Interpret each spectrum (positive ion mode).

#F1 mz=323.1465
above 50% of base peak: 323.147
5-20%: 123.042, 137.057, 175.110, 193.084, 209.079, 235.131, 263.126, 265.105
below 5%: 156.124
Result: Best ion formula, uncertain: C15H24NaO6+. (p = 0.75). RT 7.7 min.
Peaks:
m/z 123.042 C5H8NaO2+
m/z 137.057 C6H10NaO2+ (C9H14O4 lost)
m/z 175.110 C10H16NaO+ (C5H8O5 lost)
m/z 193.084 C9H14NaO3+ (C6H10O3 lost)
m/z 209.079 C9H14NaO4+ (C6H10O2 lost)
m/z 235.131 C12H20NaO3+ (C3H4O3 lost)
m/z 263.126 C13H20NaO4+ (C2H4O2 lost)
m/z 265.105 C12H18NaO5+ (C3H6O lost)
m/z 323.147 C15H24NaO6+ precursor

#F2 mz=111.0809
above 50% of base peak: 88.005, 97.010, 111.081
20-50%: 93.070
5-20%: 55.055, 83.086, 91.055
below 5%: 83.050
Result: C7H11O+; most likely C7H10O as [M+H]+. No structure assigned. Much of the strong signal is not assigned to this ion. RT 7.7 min.

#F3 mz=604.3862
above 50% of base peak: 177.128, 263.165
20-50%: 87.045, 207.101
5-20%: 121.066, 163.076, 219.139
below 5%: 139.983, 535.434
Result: Likely Cc1cc(CCC(=O)OCCOCCOCCOC(=O)CCc2cc(C)c(O)c(C(C)(C)C)c2)cc(C(C)(C)C)c1O (C34H50O8, [M+NH4]+). Likely class: Benzene and substituted derivatives. (p = 0.85). RT 7.6 min.
Ranked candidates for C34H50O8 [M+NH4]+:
Cc1cc(CCC(=O)OCCOCCOCCOC(=O)CCc2cc(C)c(O)c(C(C)(C)C)c2)cc(C(C)(C)C)c1O 85%
not listed 15%
Peaks:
m/z 87.045 C4H7O2+
m/z 121.066 C8H9O+
m/z 163.076 C10H11O2+
m/z 177.128 C12H17O+
m/z 207.101 C12H15O3+
m/z 219.139 C14H19O2+
m/z 263.165 C16H23O3+

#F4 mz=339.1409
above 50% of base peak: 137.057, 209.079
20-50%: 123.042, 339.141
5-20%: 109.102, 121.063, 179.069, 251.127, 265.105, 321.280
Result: C15H24NaO7+; most likely C15H24O7 as [M+Na]+. No structure assigned. (p = 0.90). RT 7.5 min.
Peaks:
m/z 109.102 C8H13+
m/z 121.063 C6H10NaO+
m/z 123.042 C5H8NaO2+
m/z 137.057 C6H10NaO2+
m/z 179.069 C8H12NaO3+ (C7H12O4 lost)
m/z 209.079 C9H14NaO4+ (C6H10O3 lost)
m/z 251.127 C12H20NaO4+ (C3H4O3 lost)
m/z 265.105 C12H18NaO5+ (C3H6O2 lost)
m/z 339.141 C15H24NaO7+ precursor

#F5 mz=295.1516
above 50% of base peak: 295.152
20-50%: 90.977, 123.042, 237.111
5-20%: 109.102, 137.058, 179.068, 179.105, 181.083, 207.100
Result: Best ion formula, uncertain: C14H24NaO5+. (p = 0.58). RT 7.6 min.
Peaks:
m/z 109.102 C8H13+ (C6H11NaO5 lost)
m/z 123.042 C5H8NaO2+ (C9H16O3 lost)
m/z 137.058 C6H10NaO2+ (C8H14O3 lost)
m/z 179.068 C8H12NaO3+ (C6H12O2 lost)
m/z 179.105 C9H16NaO2+ (C5H8O3 lost)
m/z 181.083 C8H14NaO3+ (C6H10O2 lost)
m/z 207.100 C10H16NaO3+ (C4H8O2 lost)
m/z 237.111 C11H18NaO4+ (C3H6O lost)
m/z 295.152 C14H24NaO5+ precursor

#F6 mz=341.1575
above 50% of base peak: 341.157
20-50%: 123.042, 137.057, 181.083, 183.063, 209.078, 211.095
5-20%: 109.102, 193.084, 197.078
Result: C15H26NaO7+; most likely C15H26O7 as [M+Na]+. No structure assigned. (p = 0.72). RT 7.5 min.
Peaks:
m/z 109.102 C8H13+
m/z 123.042 C5H8NaO2+
m/z 137.057 C6H10NaO2+
m/z 181.083 C8H14NaO3+ (C7H12O4 lost)
m/z 183.063 C7H12NaO4+ (C8H14O3 lost)
m/z 193.084 C9H14NaO3+ (C6H12O4 lost)
m/z 197.078 C8H14NaO4+ (C7H12O3 lost)
m/z 209.078 C9H14NaO4+ (C6H12O3 lost)
m/z 211.095 C9H16NaO4+ (C6H10O3 lost)
m/z 341.157 C15H26NaO7+ precursor

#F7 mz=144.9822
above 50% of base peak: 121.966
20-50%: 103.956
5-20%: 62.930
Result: Likely inorganic or metal-containing ion. (p = 0.80). RT 7.6 min.

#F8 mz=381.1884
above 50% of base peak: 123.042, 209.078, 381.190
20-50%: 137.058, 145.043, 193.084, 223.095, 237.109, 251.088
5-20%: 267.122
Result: Best ion formula, uncertain: C18H30NaO7+. This spectrum alone may not be enough to confirm it. (p = 0.75). RT 7.6 min.
Peaks:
m/z 123.042 C5H8NaO2+
m/z 137.058 C6H10NaO2+
m/z 193.084 C9H14NaO3+ (C9H16O4 lost)
m/z 209.078 C9H14NaO4+ (C9H16O3 lost)
m/z 223.095 C10H16NaO4+ (C8H14O3 lost)
m/z 267.122 C12H20NaO5+ (C6H10O2 lost)
m/z 381.190 C18H30NaO7+ precursor

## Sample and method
MS platform: Q Exactive
Dose: 10 ug/ml
Dataset: samples run for paper
MassIVE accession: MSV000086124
